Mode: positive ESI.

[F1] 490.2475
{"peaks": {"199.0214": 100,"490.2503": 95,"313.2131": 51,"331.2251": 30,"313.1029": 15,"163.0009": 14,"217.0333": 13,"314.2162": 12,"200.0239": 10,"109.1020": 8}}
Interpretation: [M+Na]+ of C25H38O8; a weak lead is Androsterone glucuronide, CC12CCC3C(CCC4CC(OC5OC(C(=O)O)C(O)C(O)C5O)CCC43C)C1CCC2=O or something close to it. The selected precursor is its M+1 isotope peak. Confidence 0.51. RT 11.9 min.

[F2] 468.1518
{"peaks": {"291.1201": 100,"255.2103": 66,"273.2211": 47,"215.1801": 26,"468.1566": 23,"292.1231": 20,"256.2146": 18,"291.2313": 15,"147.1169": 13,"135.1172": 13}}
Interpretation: Low-mass fragments fit 135.1172 C10H15+. RT 11.9 min.

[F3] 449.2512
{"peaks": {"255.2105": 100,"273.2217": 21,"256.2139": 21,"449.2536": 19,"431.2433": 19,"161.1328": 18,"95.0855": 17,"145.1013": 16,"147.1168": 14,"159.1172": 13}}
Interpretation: Candidate ion formulas, none certain: C20H37N2O9+ (100% of fragment height). Top candidate: [M+H]+ of C20H36N2O9. Under C20H37N2O9+: fragment formulas: 431.2433 C20H35N2O8+, 273.2217 C19H29O+, 255.2105 C19H27+, 161.1328 C12H17+, 159.1172 C12H15+, 147.1168 C11H15+, 145.1013 C11H13+, 95.0855 C7H11+. RT 11.9 min.

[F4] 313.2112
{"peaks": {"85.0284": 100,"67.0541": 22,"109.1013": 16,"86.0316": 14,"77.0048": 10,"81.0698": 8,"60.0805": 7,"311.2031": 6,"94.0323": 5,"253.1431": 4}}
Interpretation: Best ion formula, uncertain: C16H29N2O4+. Confidence 0.70. RT 12.0 min.
Annotated peaks: 253.1431 C14H21O4+ (C2H8N2 lost) | 109.1013 C8H13+ | 85.0284 C4H5O2+ | 81.0698 C6H9+ | 67.0541 C5H7+ | 60.0805 C3H10N+

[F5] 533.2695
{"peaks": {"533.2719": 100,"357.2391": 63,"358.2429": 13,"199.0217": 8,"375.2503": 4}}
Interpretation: Ion C27H42NaO9+, likely [M+Na]+ of C27H42O9; structure open. Confidence 0.89. RT 12.1 min.
Annotated peaks: 533.2719 C27H42NaO9+ precursor | 357.2391 C21H34NaO3+ (C6H8O6 lost) | 199.0217 C6H8NaO6+
Chance of each structure for C27H42O9 [M+Na]+: 17alpha-hydroxypregnanolone glucuronide, CC(=O)C1(O)CCC2C3CCC4CC(OC5OC(C(=O)O)C(O)C(O)C5O)CCC4(C)C3CCC21C 0.08 | CC12CCC(O)CC1CCC1C2CCC2(C)C(C(=O)COC3OC(C(=O)O)C(O)C(O)C3O)CCC12 0.06 | none of these 0.86

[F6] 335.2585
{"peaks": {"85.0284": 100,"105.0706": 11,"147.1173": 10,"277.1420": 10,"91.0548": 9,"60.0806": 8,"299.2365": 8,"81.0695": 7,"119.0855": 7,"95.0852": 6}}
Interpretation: Low-mass fragments fit 147.1173 C11H15+, 105.0706 C8H9+, 91.0548 C7H7+, 60.0806 C3H10N+. Candidate ion formulas, none certain: C21H35O3+ (81% of fragment height). RT 12.1 min.

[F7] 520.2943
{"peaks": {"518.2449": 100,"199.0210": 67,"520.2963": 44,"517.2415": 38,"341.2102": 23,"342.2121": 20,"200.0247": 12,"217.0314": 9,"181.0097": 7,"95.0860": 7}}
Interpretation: Low-mass fragments fit 95.0860 C7H11+. RT 12.2 min.

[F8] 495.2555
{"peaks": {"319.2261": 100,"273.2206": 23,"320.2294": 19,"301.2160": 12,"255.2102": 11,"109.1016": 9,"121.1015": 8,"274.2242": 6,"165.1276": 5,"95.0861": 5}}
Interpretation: Best ion formula, uncertain: C26H39O9+. Confidence 0.62. RT 12.2 min.
Annotated peaks: 319.2261 C20H31O3+ (C6H8O6 lost) | 301.2160 C20H29O2+ (C6H10O7 lost) | 273.2206 C19H29O+ | 255.2102 C19H27+ | 165.1276 C11H17O+ | 121.1015 C9H13+ | 109.1016 C8H13+ | 95.0861 C7H11+
Chance of each structure for C26H38O9 [M+H]+: CC12CCC3C(CCC4C(C)(C(=O)OC5OC(C(=O)O)C(O)C(O)C5O)CCCC34C)(CC1=O)C2 (in silico) 0.11 | none of these 0.89

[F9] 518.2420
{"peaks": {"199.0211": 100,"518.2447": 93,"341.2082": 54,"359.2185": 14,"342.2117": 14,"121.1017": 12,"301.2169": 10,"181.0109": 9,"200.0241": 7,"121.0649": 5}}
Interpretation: Low-mass fragments fit 121.1017 C9H13+. Candidate ion formulas, none certain: C24H40NO9S+ (100% of fragment height). RT 12.3 min.

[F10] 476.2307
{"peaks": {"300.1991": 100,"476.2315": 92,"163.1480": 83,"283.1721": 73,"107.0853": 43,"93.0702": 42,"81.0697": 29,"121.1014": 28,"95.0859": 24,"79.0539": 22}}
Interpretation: Candidate ion formulas, none certain: C26H35KN3O3+ (100% of fragment height). Top candidate: [M+K]+ of C26H35N3O3. Under C26H35KN3O3+: peaks explained: 283.1721 C19H23O2+, 163.1480 C12H19+, 121.1014 C9H13+, 107.0853 C8H11+, 95.0859 C7H11+, 93.0702 C7H9+, 81.0697 C6H9+, 79.0539 C6H7+. RT 12.7 min.

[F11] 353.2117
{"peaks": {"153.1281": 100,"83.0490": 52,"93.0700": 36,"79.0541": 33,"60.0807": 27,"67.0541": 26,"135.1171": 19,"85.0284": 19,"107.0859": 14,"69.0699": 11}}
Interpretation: Low-mass fragments fit 135.1171 C10H15+, 107.0859 C8H11+, 93.0700 C7H9+, 69.0699 C5H9+, 60.0807 C3H10N+. RT 12.9 min.

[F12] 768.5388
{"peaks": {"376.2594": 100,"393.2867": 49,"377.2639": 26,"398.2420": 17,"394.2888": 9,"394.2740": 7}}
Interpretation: [2M+NH4]+ of C21H33N3O3; best candidate, uncertain: CC(C)(C)C(=O)Nc1cc(NC(=O)C(C)(C)C)cc(NC(=O)C(C)(C)C)c1. This ion alone may not settle the call. Confidence 0.68. RT 13.1 min.

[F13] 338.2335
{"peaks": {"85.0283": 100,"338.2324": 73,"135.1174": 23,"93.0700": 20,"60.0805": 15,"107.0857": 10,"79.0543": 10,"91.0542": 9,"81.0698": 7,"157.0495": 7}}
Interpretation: Ion C19H32NO4+, likely [M+H]+ of C19H31NO4; structure open. Confidence 0.79. RT 13.2 min.
Annotated peaks: 338.2324 C19H32NO4+ precursor | 157.0495 C7H9O4+ (C12H23N lost) | 135.1174 C10H15+ | 107.0857 C8H11+ | 93.0700 C7H9+ | 91.0542 C7H7+ | 85.0283 C4H5O2+ | 81.0698 C6H9+ | 79.0543 C6H7+ | 60.0805 C3H10N+

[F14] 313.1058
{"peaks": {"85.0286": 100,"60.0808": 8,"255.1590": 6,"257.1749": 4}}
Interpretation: Low-mass fragments fit 85.0286 C4H5O2+, 60.0808 C3H10N+. Possible markers: 85.0286 (the acylcarnitine marker). Candidate ion formulas, none certain: C13H17N2O7+ (78% of fragment height); C14H21N2O2S2+ (78% of fragment height). RT 13.2 min.

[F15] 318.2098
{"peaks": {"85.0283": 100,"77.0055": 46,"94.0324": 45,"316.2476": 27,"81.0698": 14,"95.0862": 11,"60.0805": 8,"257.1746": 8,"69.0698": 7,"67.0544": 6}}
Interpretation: Low-mass fragments fit 95.0862 C7H11+, 69.0698 C5H9+, 67.0544 C5H7+, 60.0805 C3H10N+. Candidate ion formulas, none certain: C16H32NO3S+ (85% of fragment height). RT 13.4 min.

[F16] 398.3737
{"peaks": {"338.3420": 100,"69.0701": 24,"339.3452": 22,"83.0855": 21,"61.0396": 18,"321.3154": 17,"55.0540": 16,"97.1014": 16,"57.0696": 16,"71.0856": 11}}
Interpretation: Low-mass fragments fit 97.1014 C7H13+, 83.0855 C6H11+, 71.0856 C5H11+, 69.0701 C5H9+, 57.0696 C4H9+, 55.0540 C4H7+. RT 21.4 min.

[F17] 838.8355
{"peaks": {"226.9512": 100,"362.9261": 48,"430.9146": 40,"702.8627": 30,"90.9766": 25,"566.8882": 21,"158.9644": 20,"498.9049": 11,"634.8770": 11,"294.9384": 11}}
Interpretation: Reads as salt cluster ion (C9H8O17F12P2Na7+). Confidence 0.76. RT 24.5 min.

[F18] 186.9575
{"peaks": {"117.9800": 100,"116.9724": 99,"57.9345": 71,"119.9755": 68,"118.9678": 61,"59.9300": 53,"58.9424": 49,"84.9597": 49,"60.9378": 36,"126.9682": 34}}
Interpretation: Likely inorganic or metal-containing ion. This scan alone may not settle the call. Confidence 0.76. RT 24.7 min.

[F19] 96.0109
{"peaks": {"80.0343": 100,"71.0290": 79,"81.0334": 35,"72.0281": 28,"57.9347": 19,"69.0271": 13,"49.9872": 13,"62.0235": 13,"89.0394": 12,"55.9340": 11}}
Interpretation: Precursor loses H2S to 62.0235. RT 24.7 min.

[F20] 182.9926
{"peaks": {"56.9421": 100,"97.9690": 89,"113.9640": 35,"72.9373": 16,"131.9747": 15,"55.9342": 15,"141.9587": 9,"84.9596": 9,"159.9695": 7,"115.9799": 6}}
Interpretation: Likely inorganic or metal-containing ion. Confidence 0.80. RT 26.2 min.

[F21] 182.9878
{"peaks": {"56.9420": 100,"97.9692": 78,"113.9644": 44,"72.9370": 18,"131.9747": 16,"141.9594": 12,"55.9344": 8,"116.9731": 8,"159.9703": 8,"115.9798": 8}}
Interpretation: Likely inorganic or metal-containing ion. Confidence 0.80. RT 28.0 min.

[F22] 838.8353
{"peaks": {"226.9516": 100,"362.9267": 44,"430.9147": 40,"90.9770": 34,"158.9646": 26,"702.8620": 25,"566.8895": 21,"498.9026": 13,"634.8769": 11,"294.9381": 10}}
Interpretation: Reads as salt cluster ion (C12H8O20F6Na11+). Confidence 0.72. RT 28.1 min.

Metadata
Organism: Homo sapiens
MS platform: impact II
Material: urine
Method: reversed-phase, positive mode
Dose: High concentration
Study: MetaboLights MTBLS1572 - GNPS Comparison of Full-Scan, Data-Dependent, and Data-Independent Acquisition Modes in Liquid Chromatography-Mass Spectrometry Based Untargeted Metabolomics.
